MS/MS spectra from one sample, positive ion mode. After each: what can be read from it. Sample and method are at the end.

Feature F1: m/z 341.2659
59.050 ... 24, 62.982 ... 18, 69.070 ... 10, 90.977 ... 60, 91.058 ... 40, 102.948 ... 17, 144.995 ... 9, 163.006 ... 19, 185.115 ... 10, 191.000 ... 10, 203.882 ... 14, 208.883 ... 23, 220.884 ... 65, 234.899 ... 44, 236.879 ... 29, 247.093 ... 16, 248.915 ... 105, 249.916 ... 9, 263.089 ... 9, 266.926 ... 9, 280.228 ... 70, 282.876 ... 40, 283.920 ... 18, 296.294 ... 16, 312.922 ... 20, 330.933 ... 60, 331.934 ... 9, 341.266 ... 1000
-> By mass alone: 69.070 C5H9+, 59.050 C3H7O+. RT = 79.2 min

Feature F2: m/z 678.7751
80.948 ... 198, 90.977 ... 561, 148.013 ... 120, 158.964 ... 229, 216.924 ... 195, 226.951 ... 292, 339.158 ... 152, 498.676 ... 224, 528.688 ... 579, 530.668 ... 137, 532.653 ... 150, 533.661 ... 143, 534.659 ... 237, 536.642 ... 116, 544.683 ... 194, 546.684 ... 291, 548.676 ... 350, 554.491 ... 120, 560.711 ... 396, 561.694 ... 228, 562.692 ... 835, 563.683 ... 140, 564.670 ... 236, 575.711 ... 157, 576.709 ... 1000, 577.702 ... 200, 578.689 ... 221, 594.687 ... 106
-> Likely inorganic or metal-containing ion. (p = 0.80). RT = 79.2 min

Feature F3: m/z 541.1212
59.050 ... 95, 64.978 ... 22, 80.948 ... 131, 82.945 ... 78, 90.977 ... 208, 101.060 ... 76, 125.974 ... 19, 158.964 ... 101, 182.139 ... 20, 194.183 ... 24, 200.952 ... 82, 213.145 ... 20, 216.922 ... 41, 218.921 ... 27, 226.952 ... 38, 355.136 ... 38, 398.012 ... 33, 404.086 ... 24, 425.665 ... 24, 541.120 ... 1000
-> By mass alone: 101.060 C5H9O2+, 59.050 C3H7O+. RT = 79.4 min

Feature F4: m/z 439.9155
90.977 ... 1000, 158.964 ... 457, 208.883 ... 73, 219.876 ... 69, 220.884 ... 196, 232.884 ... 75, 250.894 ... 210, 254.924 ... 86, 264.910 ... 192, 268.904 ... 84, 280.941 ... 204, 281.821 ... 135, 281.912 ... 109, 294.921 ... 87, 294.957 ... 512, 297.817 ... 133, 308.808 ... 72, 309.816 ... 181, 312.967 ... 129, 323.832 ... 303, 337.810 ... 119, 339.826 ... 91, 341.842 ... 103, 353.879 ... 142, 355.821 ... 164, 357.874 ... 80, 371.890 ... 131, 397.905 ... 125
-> Likely inorganic or metal-containing ion. (p = 0.80). RT = 79.4 min

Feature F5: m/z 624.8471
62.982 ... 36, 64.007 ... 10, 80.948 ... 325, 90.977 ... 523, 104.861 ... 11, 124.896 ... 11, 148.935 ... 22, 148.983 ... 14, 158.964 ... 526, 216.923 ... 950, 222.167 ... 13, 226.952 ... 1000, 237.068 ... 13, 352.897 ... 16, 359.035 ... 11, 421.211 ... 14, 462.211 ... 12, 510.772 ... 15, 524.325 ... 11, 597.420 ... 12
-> Likely inorganic or metal-containing ion. (p = 0.80). RT = 79.2 min

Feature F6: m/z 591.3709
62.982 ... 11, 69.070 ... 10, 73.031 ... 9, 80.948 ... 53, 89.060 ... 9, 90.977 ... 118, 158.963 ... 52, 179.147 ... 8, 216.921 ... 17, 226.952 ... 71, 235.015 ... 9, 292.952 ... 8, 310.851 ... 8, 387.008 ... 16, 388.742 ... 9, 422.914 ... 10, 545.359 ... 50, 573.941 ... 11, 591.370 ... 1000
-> By mass alone: 89.060 C4H9O2+, 69.070 C5H9+. RT = 79.3 min

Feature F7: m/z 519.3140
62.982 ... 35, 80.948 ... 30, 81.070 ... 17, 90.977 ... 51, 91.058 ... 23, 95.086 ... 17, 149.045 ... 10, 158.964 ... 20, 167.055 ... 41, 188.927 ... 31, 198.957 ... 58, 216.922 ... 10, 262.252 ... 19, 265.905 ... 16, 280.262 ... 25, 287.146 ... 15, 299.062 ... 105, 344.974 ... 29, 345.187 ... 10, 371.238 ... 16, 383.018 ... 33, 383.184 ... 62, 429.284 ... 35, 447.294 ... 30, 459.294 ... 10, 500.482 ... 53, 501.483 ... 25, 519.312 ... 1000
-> By mass alone: 149.045 C5H9O5+, 95.086 C7H11+, 81.070 C6H9+. RT = 79.3 min

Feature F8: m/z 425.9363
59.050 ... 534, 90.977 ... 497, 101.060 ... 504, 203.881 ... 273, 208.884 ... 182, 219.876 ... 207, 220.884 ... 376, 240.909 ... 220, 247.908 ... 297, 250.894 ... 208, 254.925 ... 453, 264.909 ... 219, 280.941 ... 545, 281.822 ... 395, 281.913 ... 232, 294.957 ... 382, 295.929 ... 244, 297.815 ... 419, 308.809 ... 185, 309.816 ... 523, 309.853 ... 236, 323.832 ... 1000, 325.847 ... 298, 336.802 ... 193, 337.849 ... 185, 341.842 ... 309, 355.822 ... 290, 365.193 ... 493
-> Likely inorganic or metal-containing ion. (p = 0.80). RT = 79.4 min

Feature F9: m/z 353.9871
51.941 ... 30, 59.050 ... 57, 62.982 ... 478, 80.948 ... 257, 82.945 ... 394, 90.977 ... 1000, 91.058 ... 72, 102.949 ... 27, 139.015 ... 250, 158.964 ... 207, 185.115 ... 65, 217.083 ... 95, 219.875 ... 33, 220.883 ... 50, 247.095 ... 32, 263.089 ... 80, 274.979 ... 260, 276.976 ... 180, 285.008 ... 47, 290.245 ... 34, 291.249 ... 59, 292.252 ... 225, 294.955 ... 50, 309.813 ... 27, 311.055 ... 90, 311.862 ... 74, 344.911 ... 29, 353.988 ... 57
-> Likely inorganic or metal-containing ion. (p = 0.80). RT = 79.3 min

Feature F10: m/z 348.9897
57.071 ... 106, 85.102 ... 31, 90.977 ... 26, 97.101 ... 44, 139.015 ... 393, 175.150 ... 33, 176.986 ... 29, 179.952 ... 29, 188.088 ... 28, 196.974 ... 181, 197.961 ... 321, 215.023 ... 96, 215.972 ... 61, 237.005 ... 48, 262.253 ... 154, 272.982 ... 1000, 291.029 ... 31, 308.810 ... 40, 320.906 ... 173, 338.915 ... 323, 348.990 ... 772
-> [M+Na]+ of C9H18Cl3O4P; best candidate, uncertain: Tris(1-chloro-2-propyl)phosphate, CC(CCl)OP(=O)(OC(C)CCl)OC(C)CCl. RT = 79.3 min

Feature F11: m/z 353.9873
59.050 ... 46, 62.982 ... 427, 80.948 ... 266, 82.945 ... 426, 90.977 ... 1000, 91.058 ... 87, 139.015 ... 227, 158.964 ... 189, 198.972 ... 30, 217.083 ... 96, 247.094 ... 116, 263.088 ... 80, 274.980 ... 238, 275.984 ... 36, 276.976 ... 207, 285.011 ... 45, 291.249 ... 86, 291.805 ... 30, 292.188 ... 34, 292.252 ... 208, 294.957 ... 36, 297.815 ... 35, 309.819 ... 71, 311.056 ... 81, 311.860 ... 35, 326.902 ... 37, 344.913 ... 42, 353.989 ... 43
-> Likely inorganic or metal-containing ion. (p = 0.80). RT = 79.2 min

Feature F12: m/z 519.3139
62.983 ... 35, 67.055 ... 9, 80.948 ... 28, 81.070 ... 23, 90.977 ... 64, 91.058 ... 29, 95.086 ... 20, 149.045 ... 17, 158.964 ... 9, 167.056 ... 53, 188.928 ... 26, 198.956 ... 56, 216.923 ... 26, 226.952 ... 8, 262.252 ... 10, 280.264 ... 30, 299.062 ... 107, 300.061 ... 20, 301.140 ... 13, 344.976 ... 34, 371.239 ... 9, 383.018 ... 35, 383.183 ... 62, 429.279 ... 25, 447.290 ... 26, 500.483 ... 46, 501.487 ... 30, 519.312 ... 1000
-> By mass alone: 149.045 C5H9O5+, 95.086 C7H11+, 81.070 C6H9+. RT = 79.4 min

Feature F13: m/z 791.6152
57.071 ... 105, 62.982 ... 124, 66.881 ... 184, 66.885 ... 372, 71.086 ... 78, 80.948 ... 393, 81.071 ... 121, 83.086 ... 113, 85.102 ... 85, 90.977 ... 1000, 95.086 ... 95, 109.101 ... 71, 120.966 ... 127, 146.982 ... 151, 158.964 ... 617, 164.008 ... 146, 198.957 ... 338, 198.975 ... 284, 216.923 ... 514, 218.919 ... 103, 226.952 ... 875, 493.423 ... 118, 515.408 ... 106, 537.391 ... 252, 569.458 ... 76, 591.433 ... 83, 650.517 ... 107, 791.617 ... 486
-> Tentative composition C49H84NaO6+. Much of the strong signal is not assigned to this ion. RT = 79.2 min

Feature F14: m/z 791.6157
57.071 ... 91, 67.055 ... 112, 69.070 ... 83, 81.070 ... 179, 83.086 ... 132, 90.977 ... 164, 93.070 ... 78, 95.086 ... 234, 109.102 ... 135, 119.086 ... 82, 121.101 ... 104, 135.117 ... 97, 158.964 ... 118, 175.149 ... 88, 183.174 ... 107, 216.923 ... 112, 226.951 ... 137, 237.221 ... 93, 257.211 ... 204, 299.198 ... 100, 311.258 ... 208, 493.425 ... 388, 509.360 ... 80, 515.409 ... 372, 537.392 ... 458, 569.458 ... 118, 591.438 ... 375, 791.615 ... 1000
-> By mass alone: 109.102 C8H13+, 95.086 C7H11+, 81.070 C6H9+. RT = 79.3 min

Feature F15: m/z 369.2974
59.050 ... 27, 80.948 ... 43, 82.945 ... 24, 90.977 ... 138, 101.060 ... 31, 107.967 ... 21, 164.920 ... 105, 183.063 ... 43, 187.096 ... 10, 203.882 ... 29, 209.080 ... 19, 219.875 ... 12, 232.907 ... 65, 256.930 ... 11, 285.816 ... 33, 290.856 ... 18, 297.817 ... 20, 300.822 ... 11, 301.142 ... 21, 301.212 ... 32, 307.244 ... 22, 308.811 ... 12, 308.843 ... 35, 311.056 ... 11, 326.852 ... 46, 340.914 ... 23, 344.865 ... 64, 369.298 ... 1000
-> By mass alone: 101.060 C5H9O2+, 59.050 C3H7O+. RT = 79.3 min

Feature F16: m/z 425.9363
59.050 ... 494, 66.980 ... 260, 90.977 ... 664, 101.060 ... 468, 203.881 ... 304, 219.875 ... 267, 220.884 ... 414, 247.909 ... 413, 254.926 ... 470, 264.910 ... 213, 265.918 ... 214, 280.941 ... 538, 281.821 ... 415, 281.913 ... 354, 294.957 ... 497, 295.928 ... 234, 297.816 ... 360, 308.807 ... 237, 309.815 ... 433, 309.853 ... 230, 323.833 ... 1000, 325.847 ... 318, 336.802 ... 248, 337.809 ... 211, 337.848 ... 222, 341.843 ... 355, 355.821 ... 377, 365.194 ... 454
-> Likely inorganic or metal-containing ion. (p = 0.80). RT = 79.3 min

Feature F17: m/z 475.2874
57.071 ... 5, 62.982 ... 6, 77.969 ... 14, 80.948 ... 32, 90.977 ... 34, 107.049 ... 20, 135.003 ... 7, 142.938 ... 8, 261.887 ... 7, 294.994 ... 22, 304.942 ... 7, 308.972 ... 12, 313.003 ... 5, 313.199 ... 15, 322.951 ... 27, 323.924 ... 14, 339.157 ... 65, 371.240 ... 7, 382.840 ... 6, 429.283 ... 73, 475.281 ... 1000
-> Precursor loses CH2O2 to 429.283. By mass alone: 107.049 C7H7O+. RT = 79.3 min

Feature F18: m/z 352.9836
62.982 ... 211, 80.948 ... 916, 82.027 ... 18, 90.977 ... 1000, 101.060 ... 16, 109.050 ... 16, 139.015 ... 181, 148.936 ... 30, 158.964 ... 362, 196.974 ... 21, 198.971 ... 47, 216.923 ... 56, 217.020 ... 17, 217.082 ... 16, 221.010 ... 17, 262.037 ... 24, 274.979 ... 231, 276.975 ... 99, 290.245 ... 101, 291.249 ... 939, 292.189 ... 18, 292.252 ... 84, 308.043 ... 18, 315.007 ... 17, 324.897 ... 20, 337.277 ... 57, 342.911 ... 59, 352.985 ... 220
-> Likely inorganic or metal-containing ion. (p = 0.80). RT = 79.2 min

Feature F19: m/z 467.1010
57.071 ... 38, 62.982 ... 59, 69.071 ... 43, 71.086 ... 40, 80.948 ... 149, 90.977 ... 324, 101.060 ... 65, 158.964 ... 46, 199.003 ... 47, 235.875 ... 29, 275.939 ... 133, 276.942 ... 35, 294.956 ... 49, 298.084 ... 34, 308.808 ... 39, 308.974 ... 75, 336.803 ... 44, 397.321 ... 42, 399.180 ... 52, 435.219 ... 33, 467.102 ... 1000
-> Likely inorganic or metal-containing ion. (p = 0.80). RT = 79.2 min

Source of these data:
Sample origin: Vulcanidas insolatus
MS platform: Q Exactive
Preparation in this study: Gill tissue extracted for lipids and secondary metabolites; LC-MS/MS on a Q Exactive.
Sample metadata: material: gill tissue
Project: Bathymodiolus comp
